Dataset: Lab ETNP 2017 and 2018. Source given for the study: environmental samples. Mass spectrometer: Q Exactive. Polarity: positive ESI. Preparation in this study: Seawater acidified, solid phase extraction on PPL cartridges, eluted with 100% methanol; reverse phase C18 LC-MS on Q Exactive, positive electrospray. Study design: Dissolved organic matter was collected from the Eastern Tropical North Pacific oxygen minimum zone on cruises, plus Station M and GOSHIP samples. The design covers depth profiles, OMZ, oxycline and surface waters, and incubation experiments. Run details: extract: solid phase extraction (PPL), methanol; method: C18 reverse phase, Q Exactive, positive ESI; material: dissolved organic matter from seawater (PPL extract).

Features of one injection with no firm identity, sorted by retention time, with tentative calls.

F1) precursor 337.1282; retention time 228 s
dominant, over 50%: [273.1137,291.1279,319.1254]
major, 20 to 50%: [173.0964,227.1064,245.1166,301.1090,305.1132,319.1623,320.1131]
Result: No confident match or formula.

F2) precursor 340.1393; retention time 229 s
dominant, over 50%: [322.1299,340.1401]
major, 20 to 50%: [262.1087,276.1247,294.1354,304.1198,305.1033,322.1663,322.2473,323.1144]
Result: The ion is C16H22NO7+.

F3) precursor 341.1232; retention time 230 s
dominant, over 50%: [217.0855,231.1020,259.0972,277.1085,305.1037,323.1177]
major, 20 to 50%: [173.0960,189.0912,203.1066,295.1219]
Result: Ion C16H21O8+, likely [M+H]+ of C16H20O8; structure open.
Peaks: 259.0972 = C15H15O4+ loss of CH6O4; 231.1020 = C14H15O3+; 217.0855 = C13H13O3+; 203.1066 = C13H15O2+; 189.0912 = C12H13O2+; 173.0960 = C12H13O+

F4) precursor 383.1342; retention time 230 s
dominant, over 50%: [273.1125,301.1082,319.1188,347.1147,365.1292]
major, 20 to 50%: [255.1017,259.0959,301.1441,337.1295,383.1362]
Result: Ion C18H23O9+, likely [M+H]+ of C18H22O9; structure open.
Peaks: 383.1362 = C18H23O9+ precursor; 301.1082 = C17H17O5+ loss of CH6O4; 273.1125 = C16H17O4+; 259.0959 = C15H15O4+; 255.1017 = C16H15O3+

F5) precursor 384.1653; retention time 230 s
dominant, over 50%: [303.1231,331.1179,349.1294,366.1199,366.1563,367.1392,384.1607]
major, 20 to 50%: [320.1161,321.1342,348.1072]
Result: Neutral losses: NH3 to 367.1392, H2O + NH3 to 349.1294.

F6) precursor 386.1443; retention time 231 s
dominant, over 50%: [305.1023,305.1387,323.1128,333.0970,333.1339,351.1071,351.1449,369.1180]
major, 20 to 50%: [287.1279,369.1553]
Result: The ion is C17H24NO9+.
Peaks: 369.1180 = C17H21O9+ loss of NH3; 351.1071 = C17H19O8+ loss of H2O + NH3; 333.0970 = C17H17O7+ loss of 2 H2O + NH3; 323.1128 = C16H19O7+ loss of CH5NO2; 305.1023 = C16H17O6+ loss of CH7NO3

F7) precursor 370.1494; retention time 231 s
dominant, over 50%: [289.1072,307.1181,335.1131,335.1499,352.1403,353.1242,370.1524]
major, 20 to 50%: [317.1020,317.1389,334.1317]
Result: Neutral losses: NH3 to 353.1242, H2O + NH3 to 335.1131.

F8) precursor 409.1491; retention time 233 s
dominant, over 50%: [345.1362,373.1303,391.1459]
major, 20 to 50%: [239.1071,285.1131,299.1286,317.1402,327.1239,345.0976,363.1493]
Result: No annotation.

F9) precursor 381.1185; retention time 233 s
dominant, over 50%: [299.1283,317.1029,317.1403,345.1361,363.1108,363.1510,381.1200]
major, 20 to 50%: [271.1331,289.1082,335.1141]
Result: Best ion formula, uncertain: C18H21O9+.
Peaks: 381.1200 = C18H21O9+ precursor; 317.1029 = C17H17O6+ loss of CH2O2 + H2O

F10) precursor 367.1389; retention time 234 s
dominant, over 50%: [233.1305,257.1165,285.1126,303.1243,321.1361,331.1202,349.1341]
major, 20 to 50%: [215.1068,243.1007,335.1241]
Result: Ion C18H23O8+, likely [M+H]+ of C18H22O8; structure open.
Peaks: 285.1126 = C17H17O4+ loss of CH6O4; 257.1165 = C16H17O3+; 243.1007 = C15H15O3+; 215.1068 = C14H15O2+

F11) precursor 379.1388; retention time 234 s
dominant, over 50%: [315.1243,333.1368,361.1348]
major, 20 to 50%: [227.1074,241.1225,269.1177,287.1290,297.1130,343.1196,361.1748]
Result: Unassigned.

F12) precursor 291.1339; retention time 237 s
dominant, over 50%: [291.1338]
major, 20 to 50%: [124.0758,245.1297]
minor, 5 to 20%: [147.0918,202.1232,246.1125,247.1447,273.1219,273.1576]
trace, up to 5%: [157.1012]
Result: Ion C15H19N2O4+, likely [M+H]+ of C15H18N2O4; structure open.
Peaks: 291.1338 = C15H19N2O4+ precursor; 247.1447 = C14H19N2O2+ loss of CO2; 246.1125 = C14H16NO3+ loss of CH3NO; 202.1232 = C13H16NO+ loss of C2H3NO3; 157.1012 = C12H13+; 147.0918 = C9H11N2+; 124.0758 = C7H10NO+

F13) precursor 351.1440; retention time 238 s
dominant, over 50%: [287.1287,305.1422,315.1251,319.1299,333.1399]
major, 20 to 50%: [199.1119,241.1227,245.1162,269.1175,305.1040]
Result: Probably not a sample metabolite as such: calcium adduct ion, CaC13H26N3O4Na+.

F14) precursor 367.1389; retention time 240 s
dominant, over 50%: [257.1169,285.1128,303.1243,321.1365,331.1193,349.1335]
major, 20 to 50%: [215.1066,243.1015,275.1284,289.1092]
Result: Unassigned.

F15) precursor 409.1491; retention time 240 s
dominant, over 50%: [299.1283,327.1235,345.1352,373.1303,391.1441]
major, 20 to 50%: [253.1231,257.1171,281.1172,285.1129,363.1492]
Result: Unassigned.
